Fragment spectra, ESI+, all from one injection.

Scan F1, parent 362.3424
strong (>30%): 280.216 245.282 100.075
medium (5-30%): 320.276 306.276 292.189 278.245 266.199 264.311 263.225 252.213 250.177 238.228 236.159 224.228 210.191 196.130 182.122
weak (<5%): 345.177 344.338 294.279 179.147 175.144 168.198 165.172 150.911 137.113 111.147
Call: Ion formula probably C24H44NO+. A better scan would help confirm this. Retention 11.7 min.

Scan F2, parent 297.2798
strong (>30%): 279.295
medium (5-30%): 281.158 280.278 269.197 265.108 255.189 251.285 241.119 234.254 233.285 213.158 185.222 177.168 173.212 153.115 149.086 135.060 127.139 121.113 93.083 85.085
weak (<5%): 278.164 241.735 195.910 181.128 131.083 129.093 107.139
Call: Composition C19H37O2+; not identified further. Possibly formed in the source. Much of the strong signal is not assigned to this ion. Retention 11.7 min.

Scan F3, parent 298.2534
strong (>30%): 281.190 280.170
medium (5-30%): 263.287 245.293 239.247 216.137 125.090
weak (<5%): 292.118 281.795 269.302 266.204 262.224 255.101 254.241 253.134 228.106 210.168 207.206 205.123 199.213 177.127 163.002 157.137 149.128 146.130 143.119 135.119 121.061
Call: Composition C21H32N+; not identified further. A better scan would help confirm this. Much of the strong signal is not assigned to this ion. Retention 11.2 min.

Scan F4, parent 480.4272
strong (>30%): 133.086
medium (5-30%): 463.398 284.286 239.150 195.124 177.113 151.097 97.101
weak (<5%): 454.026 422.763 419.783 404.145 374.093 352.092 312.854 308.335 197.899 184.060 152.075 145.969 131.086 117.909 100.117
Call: [M+NH4]+ of C26H54O6; a weak lead is 2-[2-[2-[2-(2-hexadecoxyethoxy)ethoxy]ethoxy]ethoxy]ethanol, CCCCCCCCCCCCCCCCOCCOCCOCCOCCOCCO or something close to it. Class: Organooxygen compounds. Confidence 0.51. Retention 11.3 min.
Assigned peaks: 239.150 C10H23O6+; 195.124 C8H19O5+; 151.097 C6H15O4+; 97.101 C7H13+
Possible structures for C26H54O6 [M+NH4]+ (probability): 2-[2-[2-[2-(2-hexadecoxyethoxy)ethoxy]ethoxy]ethoxy]ethanol, CCCCCCCCCCCCCCCCOCCOCCOCCOCCOCCO: 51%; not listed: 49%

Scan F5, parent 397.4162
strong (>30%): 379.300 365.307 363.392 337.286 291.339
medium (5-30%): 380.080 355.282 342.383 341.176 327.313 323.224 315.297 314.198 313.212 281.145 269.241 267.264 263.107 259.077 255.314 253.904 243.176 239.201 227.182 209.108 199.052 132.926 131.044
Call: Ion formula probably C25H53N2O+. A better scan would help confirm this. Much of the strong signal is not assigned to this ion. Retention 11.5 min.

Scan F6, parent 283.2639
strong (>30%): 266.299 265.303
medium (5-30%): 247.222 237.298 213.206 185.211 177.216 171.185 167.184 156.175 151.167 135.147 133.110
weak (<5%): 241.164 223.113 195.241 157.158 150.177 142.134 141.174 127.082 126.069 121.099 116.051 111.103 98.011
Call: Ion formula probably C18H35O2+. Much of the strong signal is not assigned to this ion. Retention 11.1 min.

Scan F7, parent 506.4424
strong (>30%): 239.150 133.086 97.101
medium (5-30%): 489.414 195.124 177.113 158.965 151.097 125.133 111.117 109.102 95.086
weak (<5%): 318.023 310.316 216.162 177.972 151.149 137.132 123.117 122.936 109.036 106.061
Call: [M+NH4]+ of C28H56O6; a weak lead is CCCCCCCCC=CCCCCCCCCOCCOCCOCCOCCOCCO or something close to it. Confidence 0.66. Retention 11.6 min.
Assigned peaks: 239.150 C10H23O6+; 151.097 C6H15O4+; 125.133 C9H17+; 123.117 C9H15+; 111.117 C8H15+; 109.102 C8H13+; 97.101 C7H13+; 95.086 C7H11+
Possible structures for C28H56O6 [M+NH4]+ (probability): CCCCCCCCC=CCCCCCCCCOCCOCCOCCOCCOCCO: 66%; not listed: 34%

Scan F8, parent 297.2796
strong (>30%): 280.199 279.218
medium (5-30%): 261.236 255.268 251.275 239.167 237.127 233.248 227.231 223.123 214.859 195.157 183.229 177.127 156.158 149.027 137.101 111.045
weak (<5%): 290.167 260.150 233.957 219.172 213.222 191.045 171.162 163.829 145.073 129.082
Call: Ion formula probably C19H37O2+. Much of the strong signal is not assigned to this ion. Retention 11.3 min.

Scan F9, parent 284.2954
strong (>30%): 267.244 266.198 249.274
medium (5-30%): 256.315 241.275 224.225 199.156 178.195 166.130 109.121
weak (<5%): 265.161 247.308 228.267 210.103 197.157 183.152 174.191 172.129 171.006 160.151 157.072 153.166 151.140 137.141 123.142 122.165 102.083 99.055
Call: Ion formula probably C18H38NO+. Much of the strong signal is not assigned to this ion. Retention 11.6 min.

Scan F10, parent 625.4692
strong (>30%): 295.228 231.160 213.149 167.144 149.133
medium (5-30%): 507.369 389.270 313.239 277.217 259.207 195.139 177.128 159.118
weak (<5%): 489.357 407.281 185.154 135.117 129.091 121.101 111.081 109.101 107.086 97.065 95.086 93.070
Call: Ion formula probably C36H65O8+. Confidence 0.70. Retention 11.4 min.
Assigned peaks: 507.369 C30H51O6+ (loss of C6H14O2); 313.239 C18H33O4+; 295.228 C18H31O3+; 277.217 C18H29O2+; 259.207 C18H27O+; 231.160 C12H23O4+; 213.149 C12H21O3+; 195.139 C12H19O2+; 177.128 C12H17O+; 167.144 C11H19O+; 159.118 C12H15+; 149.133 C11H17+; 135.117 C10H15+; 111.081 C7H11O+

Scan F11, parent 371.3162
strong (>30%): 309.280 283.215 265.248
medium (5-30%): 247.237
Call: Ion formula probably C22H43O4+. Much of the strong signal is not assigned to this ion. Retention 11.2 min.

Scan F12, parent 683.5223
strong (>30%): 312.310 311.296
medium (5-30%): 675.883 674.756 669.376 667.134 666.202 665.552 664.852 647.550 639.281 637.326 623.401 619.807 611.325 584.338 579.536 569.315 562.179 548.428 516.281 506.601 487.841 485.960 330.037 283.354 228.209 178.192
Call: Composition C38H71N2O8+; not identified further. This ion alone may not settle the call. Retention 11.4 min.

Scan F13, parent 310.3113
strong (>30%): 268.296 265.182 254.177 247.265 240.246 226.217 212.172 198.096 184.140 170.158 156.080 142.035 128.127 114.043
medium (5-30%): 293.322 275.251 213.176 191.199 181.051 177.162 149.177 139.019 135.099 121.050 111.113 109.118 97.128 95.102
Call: Ion formula probably C20H40NO+. Much of the strong signal is not assigned to this ion. Retention 11.4 min.

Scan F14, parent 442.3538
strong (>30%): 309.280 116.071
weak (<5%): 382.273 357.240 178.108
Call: Likely formula C25H47NO5 ([M+H]+, ion C25H48NO5+). Confidence 0.74. Retention 11.7 min.
Assigned peaks: 309.280 C20H37O2+ (loss of C5H11NO3); 178.108 C7H16NO4+; 116.071 C5H10NO2+

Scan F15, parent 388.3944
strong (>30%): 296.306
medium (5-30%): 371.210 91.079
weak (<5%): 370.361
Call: Composition C27H50N+; not identified further. A better scan would help confirm this. Retention 11.6 min.

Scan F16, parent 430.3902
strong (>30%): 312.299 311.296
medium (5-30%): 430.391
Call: Composition C25H52NO4+; not identified further. Retention 11.1 min.

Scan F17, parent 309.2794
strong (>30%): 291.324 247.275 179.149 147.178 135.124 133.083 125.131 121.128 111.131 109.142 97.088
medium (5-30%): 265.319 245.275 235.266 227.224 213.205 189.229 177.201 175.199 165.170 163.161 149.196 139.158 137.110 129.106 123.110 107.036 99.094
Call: Composition C20H37O2+; not identified further. A better scan would help confirm this. Much of the strong signal is not assigned to this ion. Retention 11.3 min.

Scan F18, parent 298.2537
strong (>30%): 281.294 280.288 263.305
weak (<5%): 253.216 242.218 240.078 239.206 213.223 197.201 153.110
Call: Composition C21H32N+; not identified further. A better scan would help confirm this. Much of the strong signal is not assigned to this ion. Retention 11.6 min.

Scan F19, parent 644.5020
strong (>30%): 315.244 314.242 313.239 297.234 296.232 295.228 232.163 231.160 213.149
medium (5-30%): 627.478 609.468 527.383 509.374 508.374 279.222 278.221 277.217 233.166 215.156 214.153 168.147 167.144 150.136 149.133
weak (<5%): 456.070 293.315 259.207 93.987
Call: Ion formula probably C36H68NO8+. The selected precursor is its M+2 isotope peak. Retention 11.4 min.

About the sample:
Source: Homo sapiens
Mass spectrometer: LTQ Orbitrap Velos
Study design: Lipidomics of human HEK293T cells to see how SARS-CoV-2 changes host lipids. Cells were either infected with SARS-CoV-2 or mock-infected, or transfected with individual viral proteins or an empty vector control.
Sample: treatment: mock infection; strain: HEK293T-ACE2; material: cells
Data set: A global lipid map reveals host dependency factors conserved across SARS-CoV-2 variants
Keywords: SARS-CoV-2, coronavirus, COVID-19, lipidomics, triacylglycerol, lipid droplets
